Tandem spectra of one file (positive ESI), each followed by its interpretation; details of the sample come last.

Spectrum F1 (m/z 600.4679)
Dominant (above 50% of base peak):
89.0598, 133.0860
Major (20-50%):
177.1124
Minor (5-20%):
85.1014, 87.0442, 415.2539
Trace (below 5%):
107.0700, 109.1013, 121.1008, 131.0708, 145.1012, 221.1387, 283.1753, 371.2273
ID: [M+NH4]+ of C30H62O10; probably Polidocanol, CCCCCCCCCCCCOCCOCCOCCOCCOCCOCCOCCOCCOCCO or a near isomer. Eluted at 10.8 min.
Chance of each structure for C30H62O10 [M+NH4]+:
Polidocanol, CCCCCCCCCCCCOCCOCCOCCOCCOCCOCCOCCOCCOCCO, p=86%
other, p=14%
Assigned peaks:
m/z 415.2539 C18H39O10+
m/z 177.1124 C8H17O4+
m/z 133.0860 C6H13O3+
m/z 89.0598 C4H9O2+
m/z 87.0442 C4H7O2+
m/z 85.1014 C6H13+

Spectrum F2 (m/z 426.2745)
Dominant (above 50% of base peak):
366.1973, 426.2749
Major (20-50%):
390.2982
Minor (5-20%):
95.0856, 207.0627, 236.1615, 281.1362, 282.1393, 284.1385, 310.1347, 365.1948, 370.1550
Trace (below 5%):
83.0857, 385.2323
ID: Neutral losses: HCl to 390.2982. By mass alone: 95.0856 C7H11+. No confident formula. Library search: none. Eluted at 10.8 min.

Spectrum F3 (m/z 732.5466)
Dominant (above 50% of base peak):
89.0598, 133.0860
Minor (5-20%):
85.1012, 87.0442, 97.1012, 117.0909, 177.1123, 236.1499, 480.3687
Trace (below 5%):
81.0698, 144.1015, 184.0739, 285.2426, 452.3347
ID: Tentatively CCCCCCCCCCCCOCCOCCOCCOCCOCCOCCOCCOCCOCCOCCOCCOCCO or a related isomer (C36H74O13, [M+NH4]+). Class: Organooxygen compounds. Eluted at 10.8 min.
Chance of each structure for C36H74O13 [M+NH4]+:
CCCCCCCCCCCCOCCOCCOCCOCCOCCOCCOCCOCCOCCOCCOCCOCCO, p=52%
other, p=48%
Assigned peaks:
m/z 236.1499 C10H22NO5+
m/z 177.1123 C8H17O4+
m/z 133.0860 C6H13O3+
m/z 117.0909 C6H13O2+
m/z 97.1012 C7H13+
m/z 89.0598 C4H9O2+
m/z 87.0442 C4H7O2+
m/z 85.1012 C6H13+
m/z 81.0698 C6H9+

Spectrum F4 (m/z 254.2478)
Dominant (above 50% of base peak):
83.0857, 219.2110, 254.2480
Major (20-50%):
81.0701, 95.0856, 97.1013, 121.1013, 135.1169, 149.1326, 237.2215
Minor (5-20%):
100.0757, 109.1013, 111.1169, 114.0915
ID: Likely formula C16H31NO ([M+H]+, ion C16H32NO+). Eluted at 10.9 min.
Assigned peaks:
m/z 254.2480 precursor
m/z 237.2215 C16H29O+ (NH3 lost)
m/z 219.2110 C16H27+ (H2O + NH3 lost)
m/z 135.1169 C10H15+
m/z 121.1013 C9H13+
m/z 114.0915 C6H12NO+
m/z 111.1169 C8H15+
m/z 109.1013 C8H13+
m/z 100.0757 C5H10NO+
m/z 97.1013 C7H13+
m/z 95.0856 C7H11+
m/z 83.0857 C6H11+
m/z 81.0701 C6H9+

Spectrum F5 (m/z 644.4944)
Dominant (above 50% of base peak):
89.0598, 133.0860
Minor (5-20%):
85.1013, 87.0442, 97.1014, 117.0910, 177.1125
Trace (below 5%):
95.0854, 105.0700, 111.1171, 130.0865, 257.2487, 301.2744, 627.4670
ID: Tentatively CCCCCCCCCCCCOCCOCCOCCOCCOCCOCCOCCOCCOCCOCCO or a related isomer (C32H66O11, [M+NH4]+). Class: Organooxygen compounds. Eluted at 10.9 min.
Chance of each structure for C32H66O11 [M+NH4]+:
CCCCCCCCCCCCOCCOCCOCCOCCOCCOCCOCCOCCOCCOCCO, p=66%
CC(C)CC(C)CC(CC(C)C)OCCOCCOCCOCCOCCOCCOCCOCCOCCOCCO, p=3%
other, p=31%
Assigned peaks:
m/z 627.4670 C32H67O11+ (NH3 lost)
m/z 301.2744 C18H37O3+
m/z 257.2487 C16H33O2+
m/z 177.1125 C8H17O4+
m/z 133.0860 C6H13O3+
m/z 117.0910 C6H13O2+
m/z 97.1014 C7H13+
m/z 89.0598 C4H9O2+
m/z 87.0442 C4H7O2+
m/z 85.1013 C6H13+

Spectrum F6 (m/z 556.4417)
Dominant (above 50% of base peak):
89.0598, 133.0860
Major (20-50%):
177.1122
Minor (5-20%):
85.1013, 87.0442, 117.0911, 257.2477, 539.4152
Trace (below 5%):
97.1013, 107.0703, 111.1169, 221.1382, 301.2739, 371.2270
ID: Tentatively Octaethylene glycol monododecyl ether, CCCCCCCCCCCCOCCOCCOCCOCCOCCOCCOCCOCCO or a related isomer (C28H58O9, [M+NH4]+). Eluted at 10.9 min.
Chance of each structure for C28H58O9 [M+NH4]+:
Octaethylene glycol monododecyl ether, CCCCCCCCCCCCOCCOCCOCCOCCOCCOCCOCCOCCO, p=58%
other, p=42%
Assigned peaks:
m/z 539.4152 C28H59O9+ (NH3 lost)
m/z 371.2270 C16H35O9+
m/z 301.2739 C18H37O3+
m/z 257.2477 C16H33O2+
m/z 177.1122 C8H17O4+
m/z 133.0860 C6H13O3+
m/z 117.0911 C6H13O2+
m/z 89.0598 C4H9O2+
m/z 87.0442 C4H7O2+
m/z 85.1013 C6H13+

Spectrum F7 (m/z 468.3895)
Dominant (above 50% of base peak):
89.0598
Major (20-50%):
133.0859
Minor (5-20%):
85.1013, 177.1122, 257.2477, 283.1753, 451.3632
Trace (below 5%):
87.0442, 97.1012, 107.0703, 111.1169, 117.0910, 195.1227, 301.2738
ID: Likely formula C24H50O7 ([M+NH4]+, ion C24H54NO7+). Eluted at 10.9 min.
Chance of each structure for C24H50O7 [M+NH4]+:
Hexaethylene glycol monododecyl ether, CCCCCCCCCCCCOCCOCCOCCOCCOCCOCCO, p=38%
CCCCCCCCCCC(C)OCCOCCOCCOCCOCCOCCO (in silico), p=5%
other, p=57%
Assigned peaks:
m/z 451.3632 C24H51O7+ (NH3 lost)
m/z 283.1753 C12H27O7+
m/z 257.2477 C16H33O2+
m/z 85.1013 C6H13+

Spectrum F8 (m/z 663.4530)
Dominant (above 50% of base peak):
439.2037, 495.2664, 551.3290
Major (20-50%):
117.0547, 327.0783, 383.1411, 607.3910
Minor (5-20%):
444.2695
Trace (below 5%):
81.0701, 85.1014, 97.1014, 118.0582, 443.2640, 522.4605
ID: Neutral losses: C4H8 to 607.3910. By mass alone: 117.0547 C5H9O3+. No confident formula. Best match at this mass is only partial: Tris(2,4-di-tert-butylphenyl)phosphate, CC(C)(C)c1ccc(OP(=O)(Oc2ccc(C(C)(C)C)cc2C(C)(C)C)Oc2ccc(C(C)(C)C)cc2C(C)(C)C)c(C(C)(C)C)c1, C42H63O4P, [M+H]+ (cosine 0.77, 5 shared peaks). Eluted at 10.9 min.

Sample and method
MS platform: Q Exactive
Study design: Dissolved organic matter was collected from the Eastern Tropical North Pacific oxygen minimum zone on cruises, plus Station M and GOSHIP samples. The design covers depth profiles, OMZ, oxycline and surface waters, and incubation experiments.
Sample: method: C18 reverse phase, Q Exactive, positive ESI; run type: pooled QC
Study: Lab ETNP 2017 and 2018
Keywords: DOM, marine metabolomes
MassIVE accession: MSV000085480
